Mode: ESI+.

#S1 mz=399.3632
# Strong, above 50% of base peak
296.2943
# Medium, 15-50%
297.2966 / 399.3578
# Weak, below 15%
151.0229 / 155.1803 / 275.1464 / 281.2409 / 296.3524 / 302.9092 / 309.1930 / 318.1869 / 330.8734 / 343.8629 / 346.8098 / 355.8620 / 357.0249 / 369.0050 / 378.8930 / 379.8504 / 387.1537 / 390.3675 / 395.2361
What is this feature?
Likely pendecamaine, CCCCCCCCCCCCCCCC(=O)NCCC[N+](C)(C)CC(=O)[O-] or a close isomer (C23H46N2O3, [M+H]+). This scan alone may not settle the call. RT 5.8 min.
Candidates for C23H46N2O3 [M+H]+, with the chance of each: pendecamaine, CCCCCCCCCCCCCCCC(=O)NCCC[N+](C)(C)CC(=O)[O-]: 0.72; none of these: 0.28
Annotated peaks: m/z 399.3578 C23H47N2O3+ precursor; m/z 296.2943 C19H38NO+

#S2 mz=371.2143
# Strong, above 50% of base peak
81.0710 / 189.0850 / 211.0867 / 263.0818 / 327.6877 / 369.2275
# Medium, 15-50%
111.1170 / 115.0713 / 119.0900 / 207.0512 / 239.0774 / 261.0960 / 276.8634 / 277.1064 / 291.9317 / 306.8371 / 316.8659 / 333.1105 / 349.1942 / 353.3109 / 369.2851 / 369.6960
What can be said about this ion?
Unknown. RT 6.4 min.

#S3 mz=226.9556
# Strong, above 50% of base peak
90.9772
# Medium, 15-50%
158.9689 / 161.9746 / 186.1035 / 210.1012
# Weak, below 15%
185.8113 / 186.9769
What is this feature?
Likely inorganic or metal-containing ion. RT 8.6 min.

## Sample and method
Species: Homo sapiens
Mass spectrometer: maXis
Extract: ethanol-water 1:1
Method: C18 reverse phase, ESI positive, maXis
Clinical group: healthy
Material: facial skin swab
Dataset: Shiseido skin samples
Tags: skin, beauty products
Repository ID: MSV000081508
